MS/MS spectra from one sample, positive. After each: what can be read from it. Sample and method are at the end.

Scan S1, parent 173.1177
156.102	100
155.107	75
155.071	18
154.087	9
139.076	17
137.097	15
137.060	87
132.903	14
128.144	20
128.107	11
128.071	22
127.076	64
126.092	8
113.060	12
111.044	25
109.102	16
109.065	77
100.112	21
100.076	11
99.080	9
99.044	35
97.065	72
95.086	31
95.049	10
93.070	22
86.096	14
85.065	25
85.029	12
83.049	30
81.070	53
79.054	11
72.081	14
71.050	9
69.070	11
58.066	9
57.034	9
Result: Neutral losses: H2O to 155.107, 2 H2O to 137.097, C2H6O to 127.076, CH2O2 + H2O to 109.102. Small ions: 155.107 C9H15O2+, 128.107 C7H14NO+, 128.071 C6H10NO2+, 127.076 C7H11O2+, 126.092 C7H12NO+, 113.060 C6H9O2+, 109.102 C8H13+, 100.112 C6H14N+, 100.076 C5H10NO+, 99.080 C6H11O+, 99.044 C5H7O2+, 97.065 C6H9O+, 95.086 C7H11+, 85.065 C5H9O+, 85.029 C4H5O2+, 83.049 C5H7O+, 81.070 C6H9+, 71.050 C4H7O+, 69.070 C5H9+, 57.034 C3H5O+. Formula: undetermined. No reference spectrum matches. Eluted at 1.6 min.

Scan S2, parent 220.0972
220.097	100	C12H14NO3+ precursor
204.102	1
203.092	1
197.199	1
192.102	1	C11H14NO2+ (loss of CO)
185.118	1
185.081	1
178.123	4
178.050	3	C9H8NO3+ (loss of C3H6)
176.071	2	C10H10NO2+ (loss of C2H4O)
175.087	1
167.107	1
167.071	1	C9H11O3+ (loss of C3H3N)
164.071	1	C9H10NO2+ (loss of C3H4O)
163.039	1	C9H7O3+ (loss of C3H7N)
158.060	1	C10H8NO+ (loss of C2H6O2)
157.086	1
152.071	1	C8H10NO2+ (loss of C4H4O)
139.076	1	C8H11O2+ (loss of C4H3NO)
137.046	2
135.044	1	C8H7O2+ (loss of C4H7NO)
129.055	1	C6H9O3+ (loss of C6H5N)
121.101	1	C9H13+ (loss of C3HNO3)
121.065	1	C8H9O+ (loss of C4H5NO2)
120.081	1	C8H10N+
119.049	3	C8H7O+
111.044	1	C6H7O2+
101.060	1	C5H9O2+
95.060	1
91.054	1	C7H7+
90.977	4
85.065	1	C5H9O+
58.066	3	C3H8N+
Result: Ion formula probably C12H14NO3+. Eluted at 1.2 min.

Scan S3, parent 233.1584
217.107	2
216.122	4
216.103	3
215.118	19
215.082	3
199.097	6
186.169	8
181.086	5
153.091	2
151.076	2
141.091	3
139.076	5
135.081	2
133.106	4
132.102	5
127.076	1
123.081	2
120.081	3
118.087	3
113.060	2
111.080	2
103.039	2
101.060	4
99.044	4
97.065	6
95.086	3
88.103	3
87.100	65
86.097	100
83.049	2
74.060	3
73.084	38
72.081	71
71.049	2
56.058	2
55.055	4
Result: Composition C11H22NO4+; not identified further. Likely class: Carboxylic acids and derivatives. What was isolated is the M+1 isotope of that ion. Eluted at 0.9 min.

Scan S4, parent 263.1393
263.139	100	C14H19N2O3+ precursor
247.108	6	C13H15N2O3+ (loss of CH4)
246.134	4
246.123	2
246.113	2	C14H16NO3+ (loss of NH3)
245.128	3	C14H17N2O2+ (loss of H2O)
229.107	7
228.123	4
218.154	3
218.139	3
217.134	2	C13H17N2O+ (loss of CH2O2)
217.098	3	C12H13N2O2+ (loss of C2H6O)
211.097	3
203.081	2	C11H11N2O2+ (loss of C3H8O)
201.113	2
200.129	7
183.102	12	C10H15O3+ (loss of C4H4N2)
169.086	15	C9H13O3+ (loss of C5H6N2)
164.921	2
163.087	28	C9H11N2O+
147.092	7	C9H11N2+
145.076	3	C9H9N2+
144.048	4
136.076	2	C8H10NO+
123.044	2	C7H7O2+
122.072	16
101.060	12	C5H9O2+
99.044	5	C5H7O2+
95.049	3	C6H7O+
87.044	3	C4H7O2+
86.097	2	C5H12N+
83.049	3	C5H7O+
81.034	9	C5H5O+
71.050	2	C4H7O+
70.065	3	C4H8N+
55.055	6	C4H7+
Result: Ion formula probably C14H19N2O3+. A better scan would help confirm this. Eluted at 0.8 min.

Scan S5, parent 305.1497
305.149	100	C16H21N2O4+ precursor
288.087	5
287.113	5
277.156	11	C15H21N2O3+ (loss of CO)
271.081	4
260.129	6	C15H18NO3+ (loss of CH3NO)
211.145	12
209.129	7	C11H17N2O2+ (loss of C5H4O2)
208.098	13	C11H14NO3+ (loss of C5H7NO)
205.098	12	C11H13N2O2+
204.051	7
188.091	12
187.145	5
187.087	66	C11H11N2O+
186.041	5
165.055	5	C9H9O3+
158.045	8	C6H8NO4+
145.061	6	C5H9N2O3+
137.060	7	C8H9O2+
132.102	18	C6H14NO2+
127.087	6	C6H11N2O+
127.050	18	C5H7N2O2+
127.039	4	C6H7O3+
101.060	64	C5H9O2+
99.044	10	C5H7O2+
98.097	41	C6H12N+
95.049	7	C6H7O+
86.097	36	C5H12N+
84.081	14	C5H10N+
83.049	14	C5H7O+
81.034	6	C5H5O+
72.081	9	C4H10N+
70.066	10	C4H8N+
69.034	5	C4H5O+
58.066	5	C3H8N+
55.055	31	C4H7+
Result: Ion formula probably C16H21N2O4+. Eluted at 0.7 min.

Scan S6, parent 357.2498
357.250	6	C17H33N4O4+ precursor
278.176	1
242.187	15	C12H24N3O2+
232.194	2
231.171	3
229.155	2
228.170	2
226.156	1
224.176	4	C12H22N3O+
197.166	5	C11H21N2O+
196.061	2
193.889	2
184.043	2
183.149	2
182.081	2
179.034	4
166.917	1
151.039	4
134.097	1
130.106	4
130.087	2
130.050	2
129.103	100	C6H13N2O+
116.071	11	C5H10NO2+
111.055	1
106.043	1
101.107	2
86.097	11	C5H12N+
85.084	2
84.081	32	C5H10N+
83.010	1
72.081	3
70.066	5	C4H8N+
Result: [M+H]+ of C17H32N4O4; a weak lead is Lys-Leu-Pro, CC(C)CC(NC(=O)C(N)CCCCN)C(=O)N1CCCC1C(=O)O or something close to it. Eluted at 0.7 min.
Structure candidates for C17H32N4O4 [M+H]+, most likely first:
  22% Lys-Leu-Pro, CC(C)CC(NC(=O)C(N)CCCCN)C(=O)N1CCCC1C(=O)O
  15% Lys-Ile-Pro, CCC(C)C(NC(=O)C(N)CCCCN)C(=O)N1CCCC1C(=O)O
  63% none of these

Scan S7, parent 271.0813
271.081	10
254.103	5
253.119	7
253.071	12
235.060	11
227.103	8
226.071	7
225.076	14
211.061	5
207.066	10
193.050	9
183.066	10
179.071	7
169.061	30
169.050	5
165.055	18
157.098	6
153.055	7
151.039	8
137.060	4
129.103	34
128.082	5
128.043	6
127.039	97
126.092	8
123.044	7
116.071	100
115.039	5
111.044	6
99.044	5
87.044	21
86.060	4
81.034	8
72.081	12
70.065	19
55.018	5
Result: Neutral losses: H2O to 253.071, 2 H2O to 235.060, CH2O2 to 225.076, CH2O2 + H2O to 207.066. Small ions: 169.061 C7H9N2O3+, 153.055 C8H9O3+, 128.082 C5H10N3O+, 127.039 C6H7O3+, 123.044 C7H7O2+, 116.071 C5H10NO2+, 111.044 C6H7O2+, 99.044 C5H7O2+, 87.044 C4H7O2+, 81.034 C5H5O+, 70.065 C4H8N+. Often a marker: 70.065 (proline immonium); isomers are possible. Formula: undetermined. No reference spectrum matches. Eluted at 0.6 min.

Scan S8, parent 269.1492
269.150	100	C13H21N2O4+ precursor
253.166	6
253.154	13
252.123	8	C13H18NO4+ (loss of NH3)
251.139	18	C13H19N2O3+ (loss of H2O)
235.118	29
224.092	7	C11H14NO4+ (loss of C2H7N)
211.145	20	C11H19N2O2+ (loss of C2H2O2)
211.108	5	C10H15N2O3+ (loss of C3H6O)
207.113	5	C11H15N2O2+ (loss of C2H6O2)
206.082	6	C11H12NO3+ (loss of C2H9NO)
196.097	11	C10H14NO3+ (loss of C3H7NO)
180.102	16	C10H14NO2+ (loss of C3H7NO2)
169.098	10	C8H13N2O2+
152.082	8
152.071	10	C8H10NO2+
151.087	11	C8H11N2O+
150.055	6	C8H8NO2+
140.071	8	C7H10NO2+
135.117	8	C10H15+
134.097	35	C9H12N+
133.086	8	C6H13O3+
131.071	5	C6H11O3+
128.071	5	C6H10NO2+
127.039	7	C6H7O3+
126.128	43	C8H16N+
122.097	10	C8H12N+
121.086	6	C5H13O3+
105.070	5	C8H9+
103.039	42	C4H7O3+
101.060	6	C5H9O2+
98.060	6	C5H8NO+
89.060	11	C4H9O2+
87.044	15	C4H7O2+
70.065	10	C4H8N+
55.055	7	C4H7+
Result: Ion formula probably C13H21N2O4+. A better scan would help confirm this. Eluted at 0.9 min.

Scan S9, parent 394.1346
376.125	21	C15H22NO10+ (loss of H2O)
375.212	13
358.113	30	C15H20NO9+ (loss of 2 H2O)
357.202	39
339.192	18
316.103	52	C13H18NO8+ (loss of C2H6O3)
310.185	44
309.181	100
298.092	26	C13H16NO7+ (loss of C2H8O4)
263.175	13
256.082	24	C11H14NO6+
238.071	47
235.108	12
231.171	17
230.139	14	C11H20NO4+
216.124	15	C10H18NO4+
196.134	17	C11H18NO2+
196.061	70	C9H10NO4+
182.045	63	C8H8NO4+
179.034	70	C9H7O4+
178.050	50	C9H8NO3+
164.107	17	C10H14NO+
160.040	13	C9H6NO2+
151.039	19	C8H7O3+
150.091	29	C9H12NO+
150.055	43	C8H8NO2+
138.055	24	C7H8NO2+
136.040	20	C7H6NO2+
134.061	28	C8H8NO+
122.060	19	C7H8NO+
120.081	19	C8H10N+
96.044	17	C5H6NO+
86.097	33	C5H12N+
84.045	15	C4H6NO+
72.081	22	C4H10N+
60.045	17	C2H6NO+
Result: Likely formula C15H23NO11 ([M+H]+, ion C15H24NO11+). Eluted at 1.0 min.
Structure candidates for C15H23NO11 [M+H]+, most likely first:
  23% CC(=O)NC1C(O)CC(O)(C(=O)O)OC1C(OC(C)=O)C(O)COC(C)=O
  6% CC(=O)NC1C(O)CC(O)(C(=O)O)OC1C(O)C(COC(C)=O)OC(C)=O
  4% CC(=O)OCC(O)C(O)C1OC(O)(C(=O)O)C(C(C)=O)C(OC(C)=O)C1N
  4% CC(=O)NC(C(O)CC(=O)C(=O)O)C(O)C(O)C(COC(C)=O)OC(C)=O
  4% CC(=O)NC(C(O)CC(=O)C(=O)O)C(O)C(OC(C)=O)C(O)COC(C)=O
  59% none of these

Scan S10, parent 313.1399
279.107	14
278.102	54	C14H16NO5+ (loss of H2O + NH3)
261.097	11
260.092	59	C14H14NO4+ (loss of 2 H2O + NH3)
253.119	21	C12H17N2O4+ (loss of C2H4O2)
250.108	23	C13H16NO4+ (loss of CH5NO2)
237.095	12
236.092	100	C12H14NO4+ (loss of C2H7NO2)
235.108	30	C12H15N2O3+ (loss of C2H6O3)
232.097	10	C13H14NO3+ (loss of CH7NO3)
226.089	7
218.082	27	C12H12NO3+ (loss of C2H9NO3)
217.098	15	C12H13N2O2+ (loss of C2H8O4)
210.113	9	C11H16NO3+
208.097	51	C11H14NO3+
201.938	8
192.103	25	C11H14NO2+
180.937	7
180.103	10	C10H14NO2+
173.020	7	C5H5N2O5+
162.092	7	C10H12NO+
149.060	46	C9H9O2+
145.086	7	C7H13O3+
119.989	8
116.119	8
105.034	11	C7H5O+
101.060	14	C5H9O2+
91.891	9
90.055	8	C3H8NO2+
89.060	8	C4H9O2+
87.044	9	C4H7O2+
81.070	6	C6H9+
81.034	7	C5H5O+
67.926	8
66.046	6
55.055	9	C4H7+
Result: Likely formula C14H20N2O6 ([M+H]+, ion C14H21N2O6+). Eluted at 1.6 min.

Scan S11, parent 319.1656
319.165	100	C17H23N2O4+ precursor
301.068	3
286.174	3
285.170	43
265.253	3
262.096	3
250.893	3
249.148	4	C15H21O3+ (loss of C2H2N2O)
242.853	3
221.926	3
220.117	3
219.137	3
219.113	15	C12H15N2O2+
217.137	3
211.133	4	C12H19O3+
205.122	4	C13H17O2+
203.144	4	C14H19O+
202.106	9
201.103	56	C12H13N2O+
187.112	4	C13H15O+
179.107	3	C11H15O2+
175.112	3	C12H15O+
161.096	6	C11H13O+
137.046	5
135.081	3	C9H11O+
130.087	4	C6H12NO2+
128.070	3	C6H10NO2+
121.065	4	C8H9O+
112.112	3	C7H14N+
101.060	42	C5H9O2+
86.097	3	C5H12N+
84.081	4	C5H10N+
83.049	7	C5H7O+
81.034	3	C5H5O+
59.050	4	C3H7O+
55.055	22	C4H7+
Result: Ion formula probably C17H23N2O4+. The call may need more than this one scan. Eluted at 1.4 min.
Structure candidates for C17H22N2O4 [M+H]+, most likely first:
  32% C[N+](C)(C)CC(CC(=O)[O-])OC(=O)Cc1c[nH]c2ccccc12
  68% none of these

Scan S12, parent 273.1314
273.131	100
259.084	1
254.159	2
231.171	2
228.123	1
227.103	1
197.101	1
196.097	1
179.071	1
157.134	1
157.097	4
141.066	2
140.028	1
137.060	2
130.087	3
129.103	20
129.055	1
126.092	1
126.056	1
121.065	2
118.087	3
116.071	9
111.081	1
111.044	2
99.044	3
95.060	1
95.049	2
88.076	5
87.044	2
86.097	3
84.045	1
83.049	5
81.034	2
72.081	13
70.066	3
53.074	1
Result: Small ions: 157.134 C8H17N2O+, 157.097 C7H13N2O2+, 141.066 C6H9N2O2+, 130.087 C6H12NO2+, 129.103 C6H13N2O+, 126.092 C7H12NO+, 126.056 C6H8NO2+, 121.065 C8H9O+, 118.087 C5H12NO2+, 116.071 C5H10NO2+, 111.081 C7H11O+, 111.044 C6H7O2+, 99.044 C5H7O2+, 95.060 C5H7N2+, 95.049 C6H7O+, 88.076 C4H10NO+, 87.044 C4H7O2+, 86.097 C5H12N+, 84.045 C4H6NO+, 83.049 C5H7O+, 81.034 C5H5O+, 72.081 C4H10N+, 70.066 C4H8N+. Often a marker: 86.097 (leucine or isoleucine immonium); isomers are possible. Tentative formulas, best first: C9H17N6O4+ 0.11. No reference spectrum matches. Eluted at 0.9 min.

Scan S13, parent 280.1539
280.154	100	C15H22NO4+ precursor
264.123	3	C14H18NO4+ (loss of CH4)
264.098	10
262.129	2
247.071	2
235.144	2
234.149	2	C14H20NO2+ (loss of CH2O2)
227.260	2
220.134	3	C13H18NO2+ (loss of C2H4O2)
209.128	2
199.133	1	C11H19O3+ (loss of C4H3NO)
195.112	2
191.081	2
181.098	4
164.107	2	C10H14NO+
164.071	4	C9H10NO2+
163.087	2
153.066	5
151.087	3
151.075	2	C9H11O2+
149.023	2	C8H5O3+
136.076	2	C8H10NO+
120.081	3	C8H10N+
112.076	2	C6H10NO+
111.081	2	C7H11O+
110.060	2	C6H8NO+
107.086	2	C8H11+
101.060	7	C5H9O2+
99.044	2	C5H7O2+
98.097	9	C6H12N+
87.044	2	C4H7O2+
81.034	4	C5H5O+
80.050	2	C5H6N+
72.081	2	C4H10N+
70.066	2	C4H8N+
55.055	5	C4H7+
Result: Ion formula probably C15H22NO4+. A better scan would help confirm this. Eluted at 0.9 min.

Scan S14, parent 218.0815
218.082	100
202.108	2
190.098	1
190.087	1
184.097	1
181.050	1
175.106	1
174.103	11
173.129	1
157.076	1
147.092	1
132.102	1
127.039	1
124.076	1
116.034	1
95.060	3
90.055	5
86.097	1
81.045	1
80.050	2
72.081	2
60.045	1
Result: Ion formula probably C12H12NO3+. Another ion of the same compound would help confirm this. Eluted at 0.7 min.

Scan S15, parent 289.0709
289.071	33	C15H13O6+ precursor
273.126	23
272.093	9
271.060	24	C15H11O5+ (loss of H2O)
262.080	15
261.076	99	C14H13O5+ (loss of CO)
244.096	7
244.068	9
243.066	100	C14H11O4+ (loss of CH2O2)
237.113	14
230.082	7
229.050	12	C13H9O4+ (loss of C2H4O2)
225.055	8	C14H9O3+ (loss of CH2O2 + H2O)
220.935	10
220.766	7
217.086	41	C13H13O3+ (loss of C2O3)
216.075	9
215.071	58	C13H11O3+ (loss of C2H2O3)
212.072	14
202.059	7
201.055	42	C12H9O3+ (loss of C3H4O3)
199.076	15	C13H11O2+ (loss of C2H2O4)
198.056	33
187.076	18	C12H11O2+
173.060	7	C11H9O2+
152.071	10
147.081	9
146.064	9
128.053	27
125.024	7	C6H5O3+
102.037	10
99.044	7	C5H7O2+
90.977	39
84.081	8
81.034	9	C5H5O+
70.024	7
Result: Likely formula C15H12O6 ([M+H]+, ion C15H13O6+). Eluted at 1.4 min.

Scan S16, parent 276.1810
241.108	50
241.070	21
230.139	31	C11H20NO4+ (loss of C2H6O)
230.118	42
188.071	28
187.100	41
187.051	19
181.086	42	C10H13O3+ (loss of C3H13NO2)
151.850	21
141.840	19
137.060	25	C8H9O2+
109.065	18	C7H9O+
99.044	100	C5H7O2+
95.049	19	C6H7O+
83.049	23	C5H7O+
81.034	95	C5H5O+
74.097	21	C4H12N+
71.050	18	C4H7O+
52.899	17
52.013	16
50.900	14
Result: Ion formula probably C13H26NO5+. Eluted at 1.5 min.

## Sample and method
Sample origin: Homo sapiens
Acquired on: Q Exactive
Study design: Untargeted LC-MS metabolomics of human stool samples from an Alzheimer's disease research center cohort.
Material: stool
Dataset: U19 Stanford ADRC Samples
Keywords: metabolomics, stool samples
